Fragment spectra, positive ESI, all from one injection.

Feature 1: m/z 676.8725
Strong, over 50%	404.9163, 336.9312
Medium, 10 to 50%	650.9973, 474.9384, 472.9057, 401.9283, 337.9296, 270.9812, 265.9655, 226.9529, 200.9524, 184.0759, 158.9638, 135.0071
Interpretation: Likely inorganic or metal-containing ion. Observed at 11.6 min.

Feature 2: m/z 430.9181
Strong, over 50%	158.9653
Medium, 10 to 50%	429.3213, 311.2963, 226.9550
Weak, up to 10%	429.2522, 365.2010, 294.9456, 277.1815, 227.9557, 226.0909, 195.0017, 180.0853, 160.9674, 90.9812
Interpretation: Likely inorganic or metal-containing ion. Observed at 11.7 min.

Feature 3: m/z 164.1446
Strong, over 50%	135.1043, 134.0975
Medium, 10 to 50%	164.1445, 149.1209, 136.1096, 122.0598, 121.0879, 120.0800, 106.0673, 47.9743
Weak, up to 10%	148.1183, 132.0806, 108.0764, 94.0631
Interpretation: Ion C11H18N+, likely [M+H]+ of C11H17N; structure open. This scan alone may not settle the call. Observed at 11.7 min.
Fragment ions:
  134.0975 C9H12N+ (C2H6 lost)
  135.1043 C9H13N+•
  149.1209 C10H15N+•
  164.1445 C11H18N+ precursor

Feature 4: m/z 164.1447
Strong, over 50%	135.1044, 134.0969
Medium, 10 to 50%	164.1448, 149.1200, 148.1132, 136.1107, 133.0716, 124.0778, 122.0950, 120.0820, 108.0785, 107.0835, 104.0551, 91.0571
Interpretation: Ion C11H18N+, likely [M+H]+ of C11H17N; structure open. This scan alone may not settle the call. Observed at 11.7 min.
Fragment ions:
  120.0820 C8H10N+ (C3H8 lost)
  134.0969 C9H12N+ (C2H6 lost)
  135.1044 C9H13N+•
  148.1132 C10H14N+ (CH4 lost)
  149.1200 C10H15N+•
  164.1448 C11H18N+ precursor

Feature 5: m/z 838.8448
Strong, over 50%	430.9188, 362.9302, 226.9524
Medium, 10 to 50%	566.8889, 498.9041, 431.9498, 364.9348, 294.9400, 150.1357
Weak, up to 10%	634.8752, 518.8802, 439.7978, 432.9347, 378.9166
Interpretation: Likely salt cluster ion: C12H12O24Na13+. This scan alone may not settle the call. Observed at 11.8 min.

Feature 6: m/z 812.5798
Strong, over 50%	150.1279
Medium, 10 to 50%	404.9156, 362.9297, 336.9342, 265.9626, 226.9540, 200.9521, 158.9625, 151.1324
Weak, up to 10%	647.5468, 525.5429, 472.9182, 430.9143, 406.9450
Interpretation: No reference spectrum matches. No confident formula. Observed at 11.8 min.

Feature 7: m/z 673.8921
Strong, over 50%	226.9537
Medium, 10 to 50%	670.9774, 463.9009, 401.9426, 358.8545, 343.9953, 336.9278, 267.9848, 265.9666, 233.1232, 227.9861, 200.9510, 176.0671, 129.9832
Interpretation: Likely inorganic or metal-containing ion. Observed at 11.8 min.

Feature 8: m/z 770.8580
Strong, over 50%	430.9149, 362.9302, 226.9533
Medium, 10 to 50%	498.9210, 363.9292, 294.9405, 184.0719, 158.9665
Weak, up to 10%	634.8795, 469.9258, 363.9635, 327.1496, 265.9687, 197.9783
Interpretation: Likely salt cluster ion: C11H7O18F6Na10+. This scan alone may not settle the call. Observed at 11.8 min.

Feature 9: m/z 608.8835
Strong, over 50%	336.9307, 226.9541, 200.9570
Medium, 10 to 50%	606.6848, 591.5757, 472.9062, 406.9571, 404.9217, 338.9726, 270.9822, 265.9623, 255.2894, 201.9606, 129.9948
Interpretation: Likely inorganic or metal-containing ion. Observed at 11.9 min.

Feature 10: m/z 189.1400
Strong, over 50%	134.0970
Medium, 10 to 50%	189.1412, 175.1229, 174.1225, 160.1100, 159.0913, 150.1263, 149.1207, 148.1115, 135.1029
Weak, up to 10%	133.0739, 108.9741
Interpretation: Ion C12H17N2+, likely [M+H]+ of C12H16N2; structure open. This scan alone may not settle the call. Observed at 11.9 min.
Fragment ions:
  134.0970 C9H12N+ (C3H5N lost)
  149.1207 C10H15N+•
  175.1229 C11H15N2+ (CH2 lost)
  189.1412 C12H17N2+ precursor

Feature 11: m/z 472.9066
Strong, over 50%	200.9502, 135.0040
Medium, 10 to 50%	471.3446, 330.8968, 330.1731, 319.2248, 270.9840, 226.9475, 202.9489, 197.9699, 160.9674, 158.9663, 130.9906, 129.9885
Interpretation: Likely inorganic or metal-containing ion. Observed at 11.9 min.

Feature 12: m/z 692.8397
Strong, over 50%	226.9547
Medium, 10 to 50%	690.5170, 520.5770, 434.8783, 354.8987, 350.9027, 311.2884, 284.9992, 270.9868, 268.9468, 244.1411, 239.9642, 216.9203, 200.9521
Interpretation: Likely inorganic or metal-containing ion. Observed at 11.9 min.

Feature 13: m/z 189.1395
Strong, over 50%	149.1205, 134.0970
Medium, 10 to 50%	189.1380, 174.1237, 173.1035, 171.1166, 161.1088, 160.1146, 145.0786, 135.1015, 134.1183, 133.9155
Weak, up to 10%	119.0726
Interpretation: Composition C12H17N2+; not identified further. This scan alone may not settle the call. Observed at 11.9 min.

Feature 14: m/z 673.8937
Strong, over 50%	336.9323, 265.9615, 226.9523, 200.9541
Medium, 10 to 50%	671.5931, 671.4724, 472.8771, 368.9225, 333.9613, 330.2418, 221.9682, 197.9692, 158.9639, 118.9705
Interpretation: Likely inorganic or metal-containing ion. Observed at 11.9 min.

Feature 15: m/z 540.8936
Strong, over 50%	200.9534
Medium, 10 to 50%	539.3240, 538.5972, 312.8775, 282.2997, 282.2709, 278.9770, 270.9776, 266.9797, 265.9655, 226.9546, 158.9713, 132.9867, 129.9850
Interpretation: Likely inorganic or metal-containing ion. Observed at 12.0 min.

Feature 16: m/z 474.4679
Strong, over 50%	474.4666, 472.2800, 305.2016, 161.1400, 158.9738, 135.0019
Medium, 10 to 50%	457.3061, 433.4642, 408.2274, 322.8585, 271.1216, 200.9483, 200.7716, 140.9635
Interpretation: Best ion formula, uncertain: C30H61NNaO+. Another ion of the same compound would help confirm this. Much of the strong signal is not assigned to this ion. Observed at 12.0 min.

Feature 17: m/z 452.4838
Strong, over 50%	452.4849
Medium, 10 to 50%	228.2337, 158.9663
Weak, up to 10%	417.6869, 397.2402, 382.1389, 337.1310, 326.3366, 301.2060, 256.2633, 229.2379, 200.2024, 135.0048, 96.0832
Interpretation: Best ion formula, uncertain: C30H62NO+. This scan alone may not settle the call. Observed at 12.0 min.

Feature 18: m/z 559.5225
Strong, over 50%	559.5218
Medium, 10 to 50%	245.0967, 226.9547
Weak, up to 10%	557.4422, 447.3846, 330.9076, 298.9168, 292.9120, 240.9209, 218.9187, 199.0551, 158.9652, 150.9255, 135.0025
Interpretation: Likely inorganic or metal-containing ion. Observed at 12.0 min.

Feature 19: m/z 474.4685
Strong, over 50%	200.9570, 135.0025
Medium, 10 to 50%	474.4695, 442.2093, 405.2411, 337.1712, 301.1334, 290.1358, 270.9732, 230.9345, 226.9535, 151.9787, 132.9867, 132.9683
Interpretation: Best ion formula, uncertain: C30H61NNaO+. Another ion of the same compound would help confirm this. Much of the strong signal is not assigned to this ion. Observed at 12.0 min.

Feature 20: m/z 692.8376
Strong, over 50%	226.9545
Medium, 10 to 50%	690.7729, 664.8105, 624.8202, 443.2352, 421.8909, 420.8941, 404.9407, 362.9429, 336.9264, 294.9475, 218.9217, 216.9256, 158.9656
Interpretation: Likely inorganic or metal-containing ion. Observed at 12.1 min.

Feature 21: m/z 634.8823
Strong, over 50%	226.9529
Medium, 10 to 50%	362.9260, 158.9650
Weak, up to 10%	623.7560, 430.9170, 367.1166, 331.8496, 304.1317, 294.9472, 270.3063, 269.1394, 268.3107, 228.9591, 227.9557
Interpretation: Likely inorganic or metal-containing ion. Observed at 12.1 min.

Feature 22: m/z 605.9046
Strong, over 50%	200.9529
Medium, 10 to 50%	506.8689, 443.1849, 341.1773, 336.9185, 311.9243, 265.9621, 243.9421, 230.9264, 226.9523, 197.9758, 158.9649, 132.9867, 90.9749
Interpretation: Likely inorganic or metal-containing ion. Observed at 12.1 min.

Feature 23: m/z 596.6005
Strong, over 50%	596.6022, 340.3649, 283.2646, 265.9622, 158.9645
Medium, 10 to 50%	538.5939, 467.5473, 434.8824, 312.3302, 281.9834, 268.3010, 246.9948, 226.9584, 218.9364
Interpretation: Likely inorganic or metal-containing ion. Observed at 12.1 min.

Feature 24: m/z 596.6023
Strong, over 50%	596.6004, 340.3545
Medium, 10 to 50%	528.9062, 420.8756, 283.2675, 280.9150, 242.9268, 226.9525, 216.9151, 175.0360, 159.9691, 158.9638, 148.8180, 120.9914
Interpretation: Best ion formula, uncertain: C38H78NO3+. Much of the strong signal is not assigned to this ion. Observed at 12.2 min.

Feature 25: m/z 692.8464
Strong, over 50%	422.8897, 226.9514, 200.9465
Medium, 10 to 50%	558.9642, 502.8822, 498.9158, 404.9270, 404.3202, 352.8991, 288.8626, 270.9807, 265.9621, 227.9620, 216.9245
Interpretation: Likely inorganic or metal-containing ion. Observed at 12.2 min.

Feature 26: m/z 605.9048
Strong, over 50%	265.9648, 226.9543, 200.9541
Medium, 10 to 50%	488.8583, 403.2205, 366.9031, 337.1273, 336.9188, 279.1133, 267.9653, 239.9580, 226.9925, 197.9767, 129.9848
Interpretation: Likely inorganic or metal-containing ion. Observed at 12.2 min.

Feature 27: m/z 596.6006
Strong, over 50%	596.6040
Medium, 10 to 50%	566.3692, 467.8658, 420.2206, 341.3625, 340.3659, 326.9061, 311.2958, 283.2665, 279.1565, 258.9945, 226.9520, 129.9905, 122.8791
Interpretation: Best ion formula, uncertain: C38H78NO3+. This scan alone may not settle the call. Much of the strong signal is not assigned to this ion. Observed at 12.2 min.

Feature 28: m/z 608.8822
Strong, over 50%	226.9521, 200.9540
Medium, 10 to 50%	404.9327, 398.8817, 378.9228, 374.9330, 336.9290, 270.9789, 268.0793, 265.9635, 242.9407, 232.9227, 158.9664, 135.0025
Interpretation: Likely inorganic or metal-containing ion. Observed at 12.2 min.

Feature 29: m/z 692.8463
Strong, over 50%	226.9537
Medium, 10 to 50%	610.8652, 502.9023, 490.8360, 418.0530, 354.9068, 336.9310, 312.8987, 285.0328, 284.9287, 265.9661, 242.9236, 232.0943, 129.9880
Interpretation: Likely inorganic or metal-containing ion. Observed at 12.2 min.

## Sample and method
Species: Homo sapiens
Mass spectrometer: maXis
Preparation in this study: Mucus samples analysed by UPLC-MS/MS on a maXis QTOF instrument.
This injection: material: sinus mucus
Study: CF sinusitis samples
MassIVE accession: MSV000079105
